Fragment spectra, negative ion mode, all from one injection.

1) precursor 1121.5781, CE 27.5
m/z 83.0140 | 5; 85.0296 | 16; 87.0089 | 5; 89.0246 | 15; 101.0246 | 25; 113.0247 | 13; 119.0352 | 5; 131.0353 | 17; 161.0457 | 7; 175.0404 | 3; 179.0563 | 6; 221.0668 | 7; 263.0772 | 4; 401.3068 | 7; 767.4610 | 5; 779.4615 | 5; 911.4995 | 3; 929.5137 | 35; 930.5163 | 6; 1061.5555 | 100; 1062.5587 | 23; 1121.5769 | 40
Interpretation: Low-mass fragments fit 161.0457 C6H9O5-, 131.0353 C5H7O4-, 113.0247 C5H5O3-, 101.0246 C4H5O3-, 89.0246 C3H5O3-, 85.0296 C4H5O2-. Formula: undetermined. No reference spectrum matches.

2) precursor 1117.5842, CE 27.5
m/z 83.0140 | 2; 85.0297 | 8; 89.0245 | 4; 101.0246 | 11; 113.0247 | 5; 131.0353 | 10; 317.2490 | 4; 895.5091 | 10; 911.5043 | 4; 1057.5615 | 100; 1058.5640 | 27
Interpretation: Low-mass fragments fit 131.0353 C5H7O4-, 101.0246 C4H5O3-, 85.0297 C4H5O2-. Formula: undetermined. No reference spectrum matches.

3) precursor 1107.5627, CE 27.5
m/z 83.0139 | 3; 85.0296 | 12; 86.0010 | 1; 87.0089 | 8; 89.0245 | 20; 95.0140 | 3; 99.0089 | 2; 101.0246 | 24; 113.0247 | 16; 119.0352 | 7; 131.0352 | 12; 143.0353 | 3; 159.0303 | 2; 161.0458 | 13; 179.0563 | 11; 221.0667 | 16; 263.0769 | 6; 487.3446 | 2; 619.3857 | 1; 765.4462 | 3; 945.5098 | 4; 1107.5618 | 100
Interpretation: Low-mass fragments fit 161.0458 C6H9O5-, 159.0303 C6H7O5-, 143.0353 C6H7O4-, 131.0352 C5H7O4-, 119.0352 C4H7O4-, 113.0247 C5H5O3-, 101.0246 C4H5O3-, 99.0089 C4H3O3-, 95.0140 C5H3O2-, 89.0245 C3H5O3-, 87.0089 C3H3O3-, 85.0296 C4H5O2-, 83.0139 C4H3O2-. Formula: undetermined. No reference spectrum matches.

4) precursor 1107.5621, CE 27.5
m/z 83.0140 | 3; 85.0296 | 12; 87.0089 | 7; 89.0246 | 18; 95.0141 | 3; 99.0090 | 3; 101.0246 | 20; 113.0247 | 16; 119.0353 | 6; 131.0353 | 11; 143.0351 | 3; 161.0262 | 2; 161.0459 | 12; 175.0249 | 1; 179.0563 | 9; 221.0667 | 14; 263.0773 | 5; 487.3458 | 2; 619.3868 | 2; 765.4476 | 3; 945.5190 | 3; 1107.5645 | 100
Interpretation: Low-mass fragments fit 161.0459 C6H9O5-, 143.0351 C6H7O4-, 131.0353 C5H7O4-, 119.0353 C4H7O4-, 113.0247 C5H5O3-, 101.0246 C4H5O3-, 99.0090 C4H3O3-, 95.0141 C5H3O2-, 89.0246 C3H5O3-, 87.0089 C3H3O3-, 85.0296 C4H5O2-, 83.0140 C4H3O2-. Formula: undetermined. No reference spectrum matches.

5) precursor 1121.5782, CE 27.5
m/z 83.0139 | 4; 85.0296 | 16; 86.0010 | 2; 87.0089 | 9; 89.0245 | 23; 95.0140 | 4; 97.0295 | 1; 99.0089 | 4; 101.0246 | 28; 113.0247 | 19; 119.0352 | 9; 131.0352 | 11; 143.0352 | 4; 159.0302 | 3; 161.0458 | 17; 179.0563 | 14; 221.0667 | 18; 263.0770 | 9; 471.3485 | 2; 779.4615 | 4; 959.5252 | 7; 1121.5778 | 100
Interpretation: Low-mass fragments fit 161.0458 C6H9O5-, 159.0302 C6H7O5-, 143.0352 C6H7O4-, 131.0352 C5H7O4-, 119.0352 C4H7O4-, 113.0247 C5H5O3-, 101.0246 C4H5O3-, 99.0089 C4H3O3-, 95.0140 C5H3O2-, 89.0245 C3H5O3-, 87.0089 C3H3O3-, 85.0296 C4H5O2-, 83.0139 C4H3O2-. Formula: undetermined. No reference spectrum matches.

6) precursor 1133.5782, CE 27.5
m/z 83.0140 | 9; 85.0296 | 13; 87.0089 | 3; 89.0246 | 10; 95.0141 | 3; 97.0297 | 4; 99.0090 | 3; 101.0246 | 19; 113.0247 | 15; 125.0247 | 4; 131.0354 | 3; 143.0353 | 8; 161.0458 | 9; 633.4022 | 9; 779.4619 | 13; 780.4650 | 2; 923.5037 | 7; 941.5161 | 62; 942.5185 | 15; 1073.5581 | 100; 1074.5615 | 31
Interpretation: Losses from the precursor: C2H4O2 to 1073.5581. Low-mass fragments fit 161.0458 C6H9O5-, 143.0353 C6H7O4-, 113.0247 C5H5O3-, 101.0246 C4H5O3-, 89.0246 C3H5O3-, 85.0296 C4H5O2-, 83.0140 C4H3O2-. Formula: undetermined. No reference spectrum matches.

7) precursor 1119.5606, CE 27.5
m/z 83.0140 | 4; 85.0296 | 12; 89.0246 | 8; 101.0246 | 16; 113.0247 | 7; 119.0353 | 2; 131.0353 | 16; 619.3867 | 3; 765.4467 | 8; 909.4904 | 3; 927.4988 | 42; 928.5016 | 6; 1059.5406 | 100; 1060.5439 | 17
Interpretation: Losses from the precursor: C2H4O2 to 1059.5406. Low-mass fragments fit 131.0353 C5H7O4-, 113.0247 C5H5O3-, 101.0246 C4H5O3-, 89.0246 C3H5O3-, 85.0296 C4H5O2-. Formula: undetermined. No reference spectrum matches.

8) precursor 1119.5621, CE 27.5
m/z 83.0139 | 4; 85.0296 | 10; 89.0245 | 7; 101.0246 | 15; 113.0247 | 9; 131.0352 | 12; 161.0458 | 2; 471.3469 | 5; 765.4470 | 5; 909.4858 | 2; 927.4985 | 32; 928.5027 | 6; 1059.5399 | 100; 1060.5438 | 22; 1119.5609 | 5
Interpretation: Low-mass fragments fit 131.0352 C5H7O4-, 113.0247 C5H5O3-, 101.0246 C4H5O3-, 89.0245 C3H5O3-, 85.0296 C4H5O2-. Formula: undetermined. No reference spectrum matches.

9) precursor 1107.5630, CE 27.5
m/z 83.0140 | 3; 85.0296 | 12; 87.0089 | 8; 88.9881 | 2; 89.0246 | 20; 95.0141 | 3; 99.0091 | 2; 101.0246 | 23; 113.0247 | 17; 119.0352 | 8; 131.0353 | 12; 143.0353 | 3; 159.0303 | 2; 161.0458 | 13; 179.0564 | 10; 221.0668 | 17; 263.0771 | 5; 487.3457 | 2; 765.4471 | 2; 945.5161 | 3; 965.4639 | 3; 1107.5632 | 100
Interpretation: Low-mass fragments fit 161.0458 C6H9O5-, 159.0303 C6H7O5-, 143.0353 C6H7O4-, 131.0353 C5H7O4-, 119.0352 C4H7O4-, 113.0247 C5H5O3-, 101.0246 C4H5O3-, 99.0091 C4H3O3-, 95.0141 C5H3O2-, 89.0246 C3H5O3-, 87.0089 C3H3O3-, 85.0296 C4H5O2-, 83.0140 C4H3O2-. Formula: undetermined. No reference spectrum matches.

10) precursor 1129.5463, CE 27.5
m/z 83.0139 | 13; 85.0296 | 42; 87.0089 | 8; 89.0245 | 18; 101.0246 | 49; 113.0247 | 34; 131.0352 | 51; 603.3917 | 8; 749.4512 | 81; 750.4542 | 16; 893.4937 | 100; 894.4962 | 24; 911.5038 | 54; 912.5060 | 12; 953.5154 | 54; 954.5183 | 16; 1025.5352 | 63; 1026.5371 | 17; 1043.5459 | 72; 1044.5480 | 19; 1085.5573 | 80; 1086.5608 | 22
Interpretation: Tentative composition C55H85O24-.
Fragment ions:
  83.0139 C4H3O2-
  85.0296 C4H5O2-
  87.0089 C3H3O3-
  89.0245 C3H5O3-
  101.0246 C4H5O3-
  113.0247 C5H5O3-
  131.0352 C5H7O4-
  749.4512 C41H65O12-
  893.4937 C47H73O16-
  911.5038 C47H75O17-
  953.5154 C49H77O18-
  1025.5352 C52H81O20-
  1043.5459 C52H83O21-
  1085.5573 C54H85O22-

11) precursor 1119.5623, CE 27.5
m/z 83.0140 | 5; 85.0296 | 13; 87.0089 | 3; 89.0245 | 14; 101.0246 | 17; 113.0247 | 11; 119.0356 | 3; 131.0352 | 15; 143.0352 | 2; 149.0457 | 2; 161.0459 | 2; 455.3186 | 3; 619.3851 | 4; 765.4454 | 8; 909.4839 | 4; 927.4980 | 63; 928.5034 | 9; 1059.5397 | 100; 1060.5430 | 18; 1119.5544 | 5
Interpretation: Low-mass fragments fit 131.0352 C5H7O4-, 113.0247 C5H5O3-, 101.0246 C4H5O3-, 89.0245 C3H5O3-, 85.0296 C4H5O2-. Formula: undetermined. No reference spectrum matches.

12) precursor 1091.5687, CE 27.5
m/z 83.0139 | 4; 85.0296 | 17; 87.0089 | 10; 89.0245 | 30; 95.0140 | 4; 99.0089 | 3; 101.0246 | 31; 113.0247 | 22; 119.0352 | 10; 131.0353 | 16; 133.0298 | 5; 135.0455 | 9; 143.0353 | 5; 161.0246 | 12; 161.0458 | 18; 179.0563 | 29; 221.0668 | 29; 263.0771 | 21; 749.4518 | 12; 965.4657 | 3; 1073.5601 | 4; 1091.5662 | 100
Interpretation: Losses from the precursor: H2O to 1073.5601. Low-mass fragments fit 161.0458 C6H9O5-, 143.0353 C6H7O4-, 131.0353 C5H7O4-, 119.0352 C4H7O4-, 113.0247 C5H5O3-, 101.0246 C4H5O3-, 99.0089 C4H3O3-, 95.0140 C5H3O2-, 89.0245 C3H5O3-, 87.0089 C3H3O3-, 85.0296 C4H5O2-, 83.0139 C4H3O2-. Formula: undetermined. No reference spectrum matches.

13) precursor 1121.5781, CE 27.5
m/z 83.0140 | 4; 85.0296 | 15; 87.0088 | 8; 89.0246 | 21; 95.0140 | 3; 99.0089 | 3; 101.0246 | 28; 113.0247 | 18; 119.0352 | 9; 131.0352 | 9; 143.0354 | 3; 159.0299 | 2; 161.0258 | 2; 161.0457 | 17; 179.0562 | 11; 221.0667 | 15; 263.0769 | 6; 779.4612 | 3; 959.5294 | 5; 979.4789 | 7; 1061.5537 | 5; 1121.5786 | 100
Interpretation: Losses from the precursor: C6H10O5 to 959.5294. Low-mass fragments fit 161.0457 C6H9O5-, 159.0299 C6H7O5-, 143.0354 C6H7O4-, 131.0352 C5H7O4-, 119.0352 C4H7O4-, 113.0247 C5H5O3-, 101.0246 C4H5O3-, 99.0089 C4H3O3-, 95.0140 C5H3O2-, 89.0246 C3H5O3-, 87.0088 C3H3O3-, 85.0296 C4H5O2-, 83.0140 C4H3O2-. Formula: undetermined. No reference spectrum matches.

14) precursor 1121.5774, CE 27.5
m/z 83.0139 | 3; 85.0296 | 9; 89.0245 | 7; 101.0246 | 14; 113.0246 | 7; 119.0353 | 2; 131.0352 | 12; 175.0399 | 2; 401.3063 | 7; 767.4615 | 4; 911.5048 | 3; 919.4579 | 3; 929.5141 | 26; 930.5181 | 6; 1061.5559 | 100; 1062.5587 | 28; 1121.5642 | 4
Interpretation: Low-mass fragments fit 131.0352 C5H7O4-, 113.0246 C5H5O3-, 101.0246 C4H5O3-, 89.0245 C3H5O3-, 85.0296 C4H5O2-. Formula: undetermined. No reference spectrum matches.

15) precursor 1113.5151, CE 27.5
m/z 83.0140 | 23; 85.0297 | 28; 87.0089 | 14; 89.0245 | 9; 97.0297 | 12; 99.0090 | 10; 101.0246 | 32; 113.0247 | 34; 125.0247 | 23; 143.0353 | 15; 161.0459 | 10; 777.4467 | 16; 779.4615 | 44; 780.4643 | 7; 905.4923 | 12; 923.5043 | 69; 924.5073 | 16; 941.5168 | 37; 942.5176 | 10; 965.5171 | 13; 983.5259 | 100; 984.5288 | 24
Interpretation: Low-mass fragments fit 161.0459 C6H9O5-, 143.0353 C6H7O4-, 125.0247 C6H5O3-, 113.0247 C5H5O3-, 101.0246 C4H5O3-, 99.0090 C4H3O3-, 97.0297 C5H5O2-, 89.0245 C3H5O3-, 87.0089 C3H3O3-, 85.0297 C4H5O2-, 83.0140 C4H3O2-. Formula: undetermined. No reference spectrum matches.

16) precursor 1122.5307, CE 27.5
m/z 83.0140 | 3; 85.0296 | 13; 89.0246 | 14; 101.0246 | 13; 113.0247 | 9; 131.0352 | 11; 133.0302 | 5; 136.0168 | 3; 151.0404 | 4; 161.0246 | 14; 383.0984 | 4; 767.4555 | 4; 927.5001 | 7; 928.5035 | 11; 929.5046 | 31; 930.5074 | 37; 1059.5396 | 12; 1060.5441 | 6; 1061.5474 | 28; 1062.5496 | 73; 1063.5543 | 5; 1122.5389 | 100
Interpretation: Low-mass fragments fit 131.0352 C5H7O4-, 113.0247 C5H5O3-, 101.0246 C4H5O3-, 89.0246 C3H5O3-, 85.0296 C4H5O2-. Formula: undetermined. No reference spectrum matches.

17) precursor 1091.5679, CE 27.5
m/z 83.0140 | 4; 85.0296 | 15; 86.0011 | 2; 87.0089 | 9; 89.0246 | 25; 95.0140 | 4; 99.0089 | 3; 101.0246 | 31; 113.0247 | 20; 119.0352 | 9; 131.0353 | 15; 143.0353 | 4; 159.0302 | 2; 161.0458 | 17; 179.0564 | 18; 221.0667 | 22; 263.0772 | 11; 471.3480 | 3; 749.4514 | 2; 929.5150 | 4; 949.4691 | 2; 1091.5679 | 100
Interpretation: Low-mass fragments fit 161.0458 C6H9O5-, 159.0302 C6H7O5-, 143.0353 C6H7O4-, 131.0353 C5H7O4-, 119.0352 C4H7O4-, 113.0247 C5H5O3-, 101.0246 C4H5O3-, 99.0089 C4H3O3-, 95.0140 C5H3O2-, 89.0246 C3H5O3-, 87.0089 C3H3O3-, 85.0296 C4H5O2-, 83.0140 C4H3O2-. Formula: undetermined. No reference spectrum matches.

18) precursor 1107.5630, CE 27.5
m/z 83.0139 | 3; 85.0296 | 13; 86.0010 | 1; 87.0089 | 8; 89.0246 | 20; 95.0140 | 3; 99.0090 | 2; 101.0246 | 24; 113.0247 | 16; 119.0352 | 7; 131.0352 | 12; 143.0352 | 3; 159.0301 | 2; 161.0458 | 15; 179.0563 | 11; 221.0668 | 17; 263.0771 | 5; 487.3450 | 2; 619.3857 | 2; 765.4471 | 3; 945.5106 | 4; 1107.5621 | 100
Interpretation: Losses from the precursor: C6H10O5 to 945.5106. Low-mass fragments fit 161.0458 C6H9O5-, 159.0301 C6H7O5-, 143.0352 C6H7O4-, 131.0352 C5H7O4-, 119.0352 C4H7O4-, 113.0247 C5H5O3-, 101.0246 C4H5O3-, 99.0090 C4H3O3-, 95.0140 C5H3O2-, 89.0246 C3H5O3-, 87.0089 C3H3O3-, 85.0296 C4H5O2-, 83.0139 C4H3O2-. Formula: undetermined. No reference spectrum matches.

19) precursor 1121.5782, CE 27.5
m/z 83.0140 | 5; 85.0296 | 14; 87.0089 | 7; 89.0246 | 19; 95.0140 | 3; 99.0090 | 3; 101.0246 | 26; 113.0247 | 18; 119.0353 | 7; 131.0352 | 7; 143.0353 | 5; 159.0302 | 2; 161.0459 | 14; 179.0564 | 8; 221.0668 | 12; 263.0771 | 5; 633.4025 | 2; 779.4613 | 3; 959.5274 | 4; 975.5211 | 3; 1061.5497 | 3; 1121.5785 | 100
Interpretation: Losses from the precursor: C6H10O4 to 975.5211, C6H10O5 to 959.5274. Low-mass fragments fit 161.0459 C6H9O5-, 159.0302 C6H7O5-, 143.0353 C6H7O4-, 131.0352 C5H7O4-, 119.0353 C4H7O4-, 113.0247 C5H5O3-, 101.0246 C4H5O3-, 99.0090 C4H3O3-, 95.0140 C5H3O2-, 89.0246 C3H5O3-, 87.0089 C3H3O3-, 85.0296 C4H5O2-, 83.0140 C4H3O2-. Formula: undetermined. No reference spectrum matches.

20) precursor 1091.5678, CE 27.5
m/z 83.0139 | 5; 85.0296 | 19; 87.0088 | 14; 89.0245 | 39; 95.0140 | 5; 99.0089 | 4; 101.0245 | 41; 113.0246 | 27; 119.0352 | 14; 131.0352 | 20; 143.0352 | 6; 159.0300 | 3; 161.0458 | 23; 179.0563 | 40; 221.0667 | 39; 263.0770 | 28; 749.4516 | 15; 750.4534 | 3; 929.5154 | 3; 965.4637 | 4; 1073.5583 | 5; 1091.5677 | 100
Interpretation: Losses from the precursor: H2O to 1073.5583. Low-mass fragments fit 161.0458 C6H9O5-, 159.0300 C6H7O5-, 143.0352 C6H7O4-, 131.0352 C5H7O4-, 119.0352 C4H7O4-, 113.0246 C5H5O3-, 101.0245 C4H5O3-, 99.0089 C4H3O3-, 95.0140 C5H3O2-, 89.0245 C3H5O3-, 87.0088 C3H3O3-, 85.0296 C4H5O2-, 83.0139 C4H3O2-. Formula: undetermined. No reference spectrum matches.

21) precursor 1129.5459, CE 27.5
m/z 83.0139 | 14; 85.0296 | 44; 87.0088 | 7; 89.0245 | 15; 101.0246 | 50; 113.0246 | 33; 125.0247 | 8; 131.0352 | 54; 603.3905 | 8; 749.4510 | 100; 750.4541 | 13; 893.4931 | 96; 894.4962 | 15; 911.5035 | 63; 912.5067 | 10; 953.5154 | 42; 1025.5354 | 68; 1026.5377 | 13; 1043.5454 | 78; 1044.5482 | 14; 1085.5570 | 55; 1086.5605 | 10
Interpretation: Tentative composition C55H85O24-.
Fragment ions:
  83.0139 C4H3O2-
  85.0296 C4H5O2-
  87.0088 C3H3O3-
  89.0245 C3H5O3-
  101.0246 C4H5O3-
  113.0246 C5H5O3-
  125.0247 C6H5O3-
  131.0352 C5H7O4-
  749.4510 C41H65O12-
  893.4931 C47H73O16-
  911.5035 C47H75O17-
  953.5154 C49H77O18-
  1025.5354 C52H81O20-
  1043.5454 C52H83O21-
  1085.5570 C54H85O22-

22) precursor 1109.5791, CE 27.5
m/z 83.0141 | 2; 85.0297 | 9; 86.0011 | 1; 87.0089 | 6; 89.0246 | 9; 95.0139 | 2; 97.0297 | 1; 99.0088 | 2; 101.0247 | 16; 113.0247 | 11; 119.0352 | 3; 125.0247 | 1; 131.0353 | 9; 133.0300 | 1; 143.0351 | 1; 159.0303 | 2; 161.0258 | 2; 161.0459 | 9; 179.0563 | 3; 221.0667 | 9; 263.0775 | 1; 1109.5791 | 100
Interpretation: Low-mass fragments fit 161.0459 C6H9O5-, 159.0303 C6H7O5-, 143.0351 C6H7O4-, 131.0353 C5H7O4-, 125.0247 C6H5O3-, 119.0352 C4H7O4-, 113.0247 C5H5O3-, 101.0247 C4H5O3-, 99.0088 C4H3O3-, 97.0297 C5H5O2-, 95.0139 C5H3O2-, 89.0246 C3H5O3-, 87.0089 C3H3O3-, 85.0297 C4H5O2-, 83.0141 C4H3O2-. Formula: undetermined. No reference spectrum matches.

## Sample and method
Study organism: Ziziphus jujuba
MS platform: Q Exactive
Data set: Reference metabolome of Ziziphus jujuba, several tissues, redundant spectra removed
